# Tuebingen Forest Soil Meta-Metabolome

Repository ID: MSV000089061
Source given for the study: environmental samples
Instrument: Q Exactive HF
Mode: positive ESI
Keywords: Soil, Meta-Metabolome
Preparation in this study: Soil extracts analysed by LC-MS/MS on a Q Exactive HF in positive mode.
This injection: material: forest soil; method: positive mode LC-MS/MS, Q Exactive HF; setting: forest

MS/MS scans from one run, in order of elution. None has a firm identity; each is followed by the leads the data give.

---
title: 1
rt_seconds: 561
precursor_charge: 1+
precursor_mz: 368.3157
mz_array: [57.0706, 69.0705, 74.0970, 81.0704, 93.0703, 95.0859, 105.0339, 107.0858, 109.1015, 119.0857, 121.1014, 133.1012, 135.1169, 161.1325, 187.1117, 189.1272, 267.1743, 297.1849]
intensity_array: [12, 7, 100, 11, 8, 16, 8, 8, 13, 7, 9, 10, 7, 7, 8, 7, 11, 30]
Best ion formula, uncertain: C22H42NO3+. Confidence 0.84.
Annotated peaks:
189.1272 = C13H17O+
187.1117 = C13H15O+
161.1325 = C12H17+
119.0857 = C9H11+
109.1015 = C8H13+
107.0858 = C8H11+
105.0339 = C7H5O+
95.0859 = C7H11+
93.0703 = C7H9+
81.0704 = C6H9+
69.0705 = C5H9+
57.0706 = C4H9+

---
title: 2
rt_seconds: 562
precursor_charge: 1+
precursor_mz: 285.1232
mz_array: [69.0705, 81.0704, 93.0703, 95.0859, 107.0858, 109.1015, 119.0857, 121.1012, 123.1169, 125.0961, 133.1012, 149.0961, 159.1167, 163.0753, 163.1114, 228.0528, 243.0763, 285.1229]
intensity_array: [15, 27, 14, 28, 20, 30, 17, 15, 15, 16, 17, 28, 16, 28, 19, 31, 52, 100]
Best ion formula, uncertain: C16H17N2O3+. This ion alone may not settle the call. Confidence 0.57.
Annotated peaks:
285.1229 = C16H17N2O3+ precursor
243.0763 = C13H11N2O3+
228.0528 = C12H8N2O3+•
163.0753 = C10H11O2+
125.0961 = C8H13O+
119.0857 = C9H11+
109.1015 = C8H13+
107.0858 = C8H11+
95.0859 = C7H11+
93.0703 = C7H9+
81.0704 = C6H9+
69.0705 = C5H9+

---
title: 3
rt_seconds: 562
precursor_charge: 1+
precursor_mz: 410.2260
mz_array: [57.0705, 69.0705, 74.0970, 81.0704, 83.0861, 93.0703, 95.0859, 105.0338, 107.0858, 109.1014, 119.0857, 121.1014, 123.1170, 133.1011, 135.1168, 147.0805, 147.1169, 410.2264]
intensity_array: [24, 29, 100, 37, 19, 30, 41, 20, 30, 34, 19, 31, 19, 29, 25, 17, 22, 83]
Ranked ion formulas (unconfirmed): C24H32N3OS+ 0.50. If right, neutral C24H31N3OS, [M+H]+. Assuming C24H32N3OS+: main product ions: 147.0805 C10H11O+, 119.0857 C9H11+, 109.1014 C8H13+, 107.0858 C8H11+, 105.0338 C7H5O+, 95.0859 C7H11+, 93.0703 C7H9+, 83.0861 C6H11+, 81.0704 C6H9+, 74.0970 C4H12N+, 69.0705 C5H9+, 57.0705 C4H9+.

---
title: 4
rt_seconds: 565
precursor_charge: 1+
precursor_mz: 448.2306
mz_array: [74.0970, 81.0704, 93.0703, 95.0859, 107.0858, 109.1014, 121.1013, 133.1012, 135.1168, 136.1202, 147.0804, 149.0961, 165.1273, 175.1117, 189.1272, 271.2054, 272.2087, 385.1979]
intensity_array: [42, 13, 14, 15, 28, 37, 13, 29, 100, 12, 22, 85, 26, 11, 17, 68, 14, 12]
Best ion formula, uncertain: C22H35NNaO7+. This ion alone may not settle the call. Confidence 0.54.
Annotated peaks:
271.2054 = C19H27O+
189.1272 = C13H17O+
175.1117 = C12H15O+
165.1273 = C11H17O+
147.0804 = C10H11O+
109.1014 = C8H13+
107.0858 = C8H11+
95.0859 = C7H11+
93.0703 = C7H9+
81.0704 = C6H9+
74.0970 = C4H12N+

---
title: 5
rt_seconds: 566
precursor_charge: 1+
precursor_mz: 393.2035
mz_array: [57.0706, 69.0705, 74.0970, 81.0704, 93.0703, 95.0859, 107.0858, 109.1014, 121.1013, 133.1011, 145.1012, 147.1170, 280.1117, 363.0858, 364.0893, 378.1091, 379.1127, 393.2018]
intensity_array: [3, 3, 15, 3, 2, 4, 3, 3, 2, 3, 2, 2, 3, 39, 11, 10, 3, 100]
Fragments with one fitting formula: 109.1014 C8H13+, 107.0858 C8H11+, 95.0859 C7H11+, 93.0703 C7H9+, 81.0704 C6H9+.

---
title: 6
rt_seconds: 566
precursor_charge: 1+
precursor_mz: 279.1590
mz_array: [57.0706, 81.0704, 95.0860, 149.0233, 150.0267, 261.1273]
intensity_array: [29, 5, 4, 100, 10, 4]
Tentatively Dibutyl phthalate, CCCCOC(=O)c1ccccc1C(=O)OCCCC or a related isomer (C16H22O4, [M+H]+). Likely class: Benzene and substituted derivatives. Confidence 0.66.
Annotated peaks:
149.0233 = C8H5O3+
95.0860 = C7H11+
81.0704 = C6H9+
57.0706 = C4H9+
Ranked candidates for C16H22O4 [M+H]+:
Dibutyl phthalate, CCCCOC(=O)c1ccccc1C(=O)OCCCC, p=66%
Diisobutyl phthalate, CC(C)COC(=O)c1ccccc1C(=O)OCC(C)C, p=8%
something else, p=26%

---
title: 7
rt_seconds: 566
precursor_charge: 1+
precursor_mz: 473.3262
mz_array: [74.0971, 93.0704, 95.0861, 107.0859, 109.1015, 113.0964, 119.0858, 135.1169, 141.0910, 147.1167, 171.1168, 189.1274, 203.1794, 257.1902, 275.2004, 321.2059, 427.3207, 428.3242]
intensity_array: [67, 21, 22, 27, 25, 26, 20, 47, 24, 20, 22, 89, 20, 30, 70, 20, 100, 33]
Likely formula C29H44O5 ([M+H]+, ion C29H45O5+). Confidence 0.77.
Annotated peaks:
427.3207 = C28H43O3+
321.2059 = C19H29O4+
275.2004 = C18H27O2+
257.1902 = C18H25O+
203.1794 = C15H23+
189.1274 = C13H17O+
171.1168 = C13H15+
141.0910 = C8H13O2+
119.0858 = C9H11+
113.0964 = C7H13O+
109.1015 = C8H13+
107.0859 = C8H11+
95.0861 = C7H11+
93.0704 = C7H9+

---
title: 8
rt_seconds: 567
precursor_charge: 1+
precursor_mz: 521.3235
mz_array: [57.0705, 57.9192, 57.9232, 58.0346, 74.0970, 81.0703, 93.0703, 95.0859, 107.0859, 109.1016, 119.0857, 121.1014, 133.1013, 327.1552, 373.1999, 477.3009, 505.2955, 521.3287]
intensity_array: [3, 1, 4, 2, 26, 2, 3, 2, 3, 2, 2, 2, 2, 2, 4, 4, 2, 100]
Fragments with one fitting formula: 119.0857 C9H11+, 109.1016 C8H13+, 107.0859 C8H11+, 95.0859 C7H11+, 93.0703 C7H9+, 81.0703 C6H9+.

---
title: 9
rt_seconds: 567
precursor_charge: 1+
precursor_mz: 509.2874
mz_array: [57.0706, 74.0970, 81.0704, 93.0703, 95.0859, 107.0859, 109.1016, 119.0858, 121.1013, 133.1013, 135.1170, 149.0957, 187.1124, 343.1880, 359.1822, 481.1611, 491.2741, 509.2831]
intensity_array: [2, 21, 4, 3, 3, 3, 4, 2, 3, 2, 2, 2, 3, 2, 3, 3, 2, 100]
Fragments with one fitting formula: 119.0858 C9H11+, 109.1016 C8H13+, 107.0859 C8H11+, 95.0859 C7H11+, 93.0703 C7H9+, 81.0704 C6H9+, 74.0970 C4H12N+.

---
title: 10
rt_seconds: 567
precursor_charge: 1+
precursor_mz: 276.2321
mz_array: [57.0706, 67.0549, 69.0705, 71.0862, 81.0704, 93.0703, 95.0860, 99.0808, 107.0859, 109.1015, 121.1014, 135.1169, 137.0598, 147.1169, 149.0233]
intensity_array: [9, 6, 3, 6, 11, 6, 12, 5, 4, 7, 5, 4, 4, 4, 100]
Fragments with one fitting formula: 109.1015 C8H13+, 95.0860 C7H11+, 93.0703 C7H9+, 81.0704 C6H9+.

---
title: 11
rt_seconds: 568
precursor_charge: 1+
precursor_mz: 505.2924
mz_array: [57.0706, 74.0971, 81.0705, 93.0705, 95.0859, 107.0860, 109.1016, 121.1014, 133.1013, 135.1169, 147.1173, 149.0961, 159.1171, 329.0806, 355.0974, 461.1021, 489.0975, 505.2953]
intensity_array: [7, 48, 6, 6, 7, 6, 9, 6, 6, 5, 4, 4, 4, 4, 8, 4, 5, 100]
Best ion formula, uncertain: C30H42NaO5+. This ion alone may not settle the call. Confidence 0.84.
Annotated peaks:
505.2953 = C30H42NaO5+ precursor
109.1016 = C8H13+
107.0860 = C8H11+
95.0859 = C7H11+
93.0705 = C7H9+
81.0705 = C6H9+
57.0706 = C4H9+

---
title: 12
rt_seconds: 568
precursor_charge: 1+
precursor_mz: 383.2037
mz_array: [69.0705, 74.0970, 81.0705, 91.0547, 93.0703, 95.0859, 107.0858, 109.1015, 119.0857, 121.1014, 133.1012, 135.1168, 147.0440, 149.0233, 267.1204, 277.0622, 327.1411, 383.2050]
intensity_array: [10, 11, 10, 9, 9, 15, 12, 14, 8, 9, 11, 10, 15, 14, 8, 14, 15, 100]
[M+Na]+ of C18H32O7; best candidate, uncertain: Tributyl citrate, CCCCOC(=O)CC(O)(CC(=O)OCCCC)C(=O)OCCCC. This ion alone may not settle the call. Confidence 0.69.
Annotated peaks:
383.2050 = C18H32NaO7+ precursor
327.1411 = C14H24NaO7+
267.1204 = C12H20NaO5+
149.0233 = C8H5O3+
147.0440 = C9H7O2+
119.0857 = C9H11+
109.1015 = C8H13+
107.0858 = C8H11+
95.0859 = C7H11+
93.0703 = C7H9+
91.0547 = C7H7+
81.0705 = C6H9+
69.0705 = C5H9+

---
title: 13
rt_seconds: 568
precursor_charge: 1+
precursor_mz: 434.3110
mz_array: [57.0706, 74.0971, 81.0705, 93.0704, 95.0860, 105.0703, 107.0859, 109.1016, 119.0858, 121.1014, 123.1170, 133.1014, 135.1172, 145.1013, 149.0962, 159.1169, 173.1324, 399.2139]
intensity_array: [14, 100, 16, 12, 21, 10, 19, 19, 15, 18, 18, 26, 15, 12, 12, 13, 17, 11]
Fragments with one fitting formula: 119.0858 C9H11+, 109.1016 C8H13+, 107.0859 C8H11+, 105.0703 C8H9+, 95.0860 C7H11+, 93.0704 C7H9+, 81.0705 C6H9+.

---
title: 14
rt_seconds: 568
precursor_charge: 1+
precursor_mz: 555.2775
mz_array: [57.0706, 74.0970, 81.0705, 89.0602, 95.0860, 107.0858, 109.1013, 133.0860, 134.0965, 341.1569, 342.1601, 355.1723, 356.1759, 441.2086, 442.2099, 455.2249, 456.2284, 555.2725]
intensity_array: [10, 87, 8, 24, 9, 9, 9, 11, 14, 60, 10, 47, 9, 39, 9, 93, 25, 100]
Fragments with one fitting formula: 134.0965 C9H12N+, 109.1013 C8H13+, 107.0858 C8H11+, 95.0860 C7H11+, 89.0602 C4H9O2+. Commonly read as 89.0602 (polyethylene glycol unit), though other structures fit.

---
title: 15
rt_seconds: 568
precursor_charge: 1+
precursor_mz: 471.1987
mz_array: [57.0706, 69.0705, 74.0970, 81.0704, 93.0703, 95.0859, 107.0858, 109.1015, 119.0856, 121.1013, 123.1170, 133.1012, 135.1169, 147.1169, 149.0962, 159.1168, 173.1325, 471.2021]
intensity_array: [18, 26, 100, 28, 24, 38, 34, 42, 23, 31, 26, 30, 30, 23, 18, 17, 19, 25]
Fragments with one fitting formula: 119.0856 C9H11+, 109.1015 C8H13+, 107.0858 C8H11+, 95.0859 C7H11+, 93.0703 C7H9+, 81.0704 C6H9+, 74.0970 C4H12N+.

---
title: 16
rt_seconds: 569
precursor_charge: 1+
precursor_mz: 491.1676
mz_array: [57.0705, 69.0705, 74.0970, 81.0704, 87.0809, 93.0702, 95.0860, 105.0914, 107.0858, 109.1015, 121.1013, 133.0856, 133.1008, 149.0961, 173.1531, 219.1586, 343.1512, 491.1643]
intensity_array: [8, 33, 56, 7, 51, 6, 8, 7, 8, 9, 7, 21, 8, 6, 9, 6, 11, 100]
Fragments with one fitting formula: 109.1015 C8H13+, 107.0858 C8H11+, 105.0914 C5H13O2+, 95.0860 C7H11+, 93.0702 C7H9+, 87.0809 C5H11O+, 81.0704 C6H9+, 74.0970 C4H12N+.

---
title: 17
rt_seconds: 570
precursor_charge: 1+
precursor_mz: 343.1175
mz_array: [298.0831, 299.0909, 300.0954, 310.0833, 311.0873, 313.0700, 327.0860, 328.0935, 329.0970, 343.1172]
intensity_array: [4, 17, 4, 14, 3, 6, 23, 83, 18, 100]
Likely formula C19H18O6 ([M+H]+, ion C19H19O6+).

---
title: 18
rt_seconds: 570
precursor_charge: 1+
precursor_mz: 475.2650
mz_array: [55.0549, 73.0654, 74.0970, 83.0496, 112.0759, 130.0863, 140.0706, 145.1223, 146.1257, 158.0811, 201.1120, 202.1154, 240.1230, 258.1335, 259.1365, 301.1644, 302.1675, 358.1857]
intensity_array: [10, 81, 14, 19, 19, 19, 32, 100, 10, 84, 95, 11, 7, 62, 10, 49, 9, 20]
Ranked ion formulas (unconfirmed): C22H39N2O9+ 0.79. Assuming C22H39N2O9+: peaks explained: 358.1857 C17H28NO7+, 301.1644 C15H25O6+, 258.1335 C12H20NO5+, 240.1230 C12H18NO4+, 201.1120 C10H17O4+, 158.0811 C7H12NO3+, 145.1223 C8H17O2+, 140.0706 C7H10NO2+, 130.0863 C6H12NO2+, 112.0759 C6H10NO+, 83.0496 C5H7O+, 74.0970 C4H12N+, 73.0654 C4H9O+, 55.0549 C4H7+.

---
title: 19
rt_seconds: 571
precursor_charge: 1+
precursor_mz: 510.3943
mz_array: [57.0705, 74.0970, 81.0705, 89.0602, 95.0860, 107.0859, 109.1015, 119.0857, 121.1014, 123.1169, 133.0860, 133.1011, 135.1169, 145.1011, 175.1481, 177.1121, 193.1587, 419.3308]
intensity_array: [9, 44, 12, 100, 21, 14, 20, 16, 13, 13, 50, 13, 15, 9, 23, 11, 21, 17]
Best ion formula, uncertain: C33H52NO3+. This ion alone may not settle the call. Confidence 0.67.
Annotated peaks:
419.3308 = C30H43O+
193.1587 = C13H21O+
175.1481 = C13H19+
119.0857 = C9H11+
109.1015 = C8H13+
107.0859 = C8H11+
95.0860 = C7H11+
81.0705 = C6H9+
74.0970 = C4H12N+
57.0705 = C4H9+

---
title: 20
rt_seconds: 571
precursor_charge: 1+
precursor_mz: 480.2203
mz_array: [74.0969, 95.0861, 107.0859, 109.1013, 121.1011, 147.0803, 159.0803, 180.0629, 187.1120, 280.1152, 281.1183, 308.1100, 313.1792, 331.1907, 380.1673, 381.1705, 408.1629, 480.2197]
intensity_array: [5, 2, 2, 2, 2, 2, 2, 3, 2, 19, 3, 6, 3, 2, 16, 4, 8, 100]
Fragments with one fitting formula: 159.0803 C11H11O+, 147.0803 C10H11O+, 109.1013 C8H13+, 107.0859 C8H11+, 95.0861 C7H11+, 74.0969 C4H12N+.

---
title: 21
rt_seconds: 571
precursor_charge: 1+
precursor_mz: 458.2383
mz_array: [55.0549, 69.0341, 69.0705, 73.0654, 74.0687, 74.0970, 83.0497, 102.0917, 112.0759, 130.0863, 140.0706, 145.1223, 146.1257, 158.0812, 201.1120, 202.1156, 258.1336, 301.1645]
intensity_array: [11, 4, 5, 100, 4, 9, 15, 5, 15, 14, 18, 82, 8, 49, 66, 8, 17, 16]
Best ion formula, uncertain: C22H36NO9+. Confidence 0.65.
Annotated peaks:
301.1645 = C15H25O6+
258.1336 = C12H20NO5+
201.1120 = C10H17O4+
158.0812 = C7H12NO3+
145.1223 = C8H17O2+
140.0706 = C7H10NO2+
130.0863 = C6H12NO2+
112.0759 = C6H10NO+
102.0917 = C5H12NO+
83.0497 = C5H7O+
74.0970 = C4H12N+
73.0654 = C4H9O+
69.0705 = C5H9+
69.0341 = C4H5O+
55.0549 = C4H7+

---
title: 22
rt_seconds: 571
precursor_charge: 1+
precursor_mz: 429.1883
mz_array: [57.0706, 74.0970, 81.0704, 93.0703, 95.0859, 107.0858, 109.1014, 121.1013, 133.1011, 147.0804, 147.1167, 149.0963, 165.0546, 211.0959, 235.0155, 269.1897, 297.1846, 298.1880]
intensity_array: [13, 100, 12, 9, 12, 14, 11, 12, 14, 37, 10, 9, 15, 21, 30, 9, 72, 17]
Fragments with one fitting formula: 147.0804 C10H11O+, 109.1014 C8H13+, 107.0858 C8H11+, 95.0859 C7H11+, 93.0703 C7H9+, 81.0704 C6H9+, 74.0970 C4H12N+.

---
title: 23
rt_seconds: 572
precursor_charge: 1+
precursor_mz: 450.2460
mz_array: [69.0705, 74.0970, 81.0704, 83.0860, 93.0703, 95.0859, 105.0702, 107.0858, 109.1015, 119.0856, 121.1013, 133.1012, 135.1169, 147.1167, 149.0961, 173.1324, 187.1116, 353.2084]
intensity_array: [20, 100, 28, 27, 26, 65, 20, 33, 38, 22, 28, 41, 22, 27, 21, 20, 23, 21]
Ranked ion formulas (unconfirmed): C28H36NO2S+ 0.53; C22H37NNaO7+ 0.20. If right, neutral C28H35NO2S, [M+H]+. Assuming C28H36NO2S+: fragment formulas: 187.1116 C13H15O+, 119.0856 C9H11+, 109.1015 C8H13+, 107.0858 C8H11+, 105.0702 C8H9+, 95.0859 C7H11+, 93.0703 C7H9+, 83.0860 C6H11+, 81.0704 C6H9+, 74.0970 C4H12N+, 69.0705 C5H9+.

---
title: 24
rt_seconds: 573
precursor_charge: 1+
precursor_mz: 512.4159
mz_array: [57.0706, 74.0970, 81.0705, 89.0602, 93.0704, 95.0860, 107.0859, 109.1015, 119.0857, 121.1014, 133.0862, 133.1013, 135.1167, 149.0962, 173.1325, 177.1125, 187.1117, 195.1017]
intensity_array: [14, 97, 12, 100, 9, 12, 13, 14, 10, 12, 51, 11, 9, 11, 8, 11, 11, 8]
Best ion formula, uncertain: C26H58NO8+. Likely class: Organooxygen compounds. Confidence 0.89.
Annotated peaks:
195.1017 = C11H15O3+
187.1117 = C13H15O+
177.1125 = C8H17O4+
119.0857 = C9H11+
109.1015 = C8H13+
107.0859 = C8H11+
95.0860 = C7H11+
93.0704 = C7H9+
89.0602 = C4H9O2+
81.0705 = C6H9+
57.0706 = C4H9+

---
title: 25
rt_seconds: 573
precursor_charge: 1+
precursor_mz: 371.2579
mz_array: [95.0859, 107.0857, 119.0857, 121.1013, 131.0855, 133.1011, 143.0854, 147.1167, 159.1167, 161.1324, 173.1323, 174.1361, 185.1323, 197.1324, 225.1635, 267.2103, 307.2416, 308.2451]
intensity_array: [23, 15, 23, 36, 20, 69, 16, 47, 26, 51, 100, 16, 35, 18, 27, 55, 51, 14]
Likely formula C24H34O3 ([M+H]+, ion C24H35O3+). Confidence 0.84.
Annotated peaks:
307.2416 = C23H31+
267.2103 = C20H27+
225.1635 = C17H21+
197.1324 = C15H17+
185.1323 = C14H17+
161.1324 = C12H17+
143.0854 = C11H11+
119.0857 = C9H11+
107.0857 = C8H11+
95.0859 = C7H11+
Ranked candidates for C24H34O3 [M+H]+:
CC(C)c1ccc2c(c1)CCC1C2(C)CCC(O)C1(C)COC(=O)C1CC1, p=19%
something else, p=81%
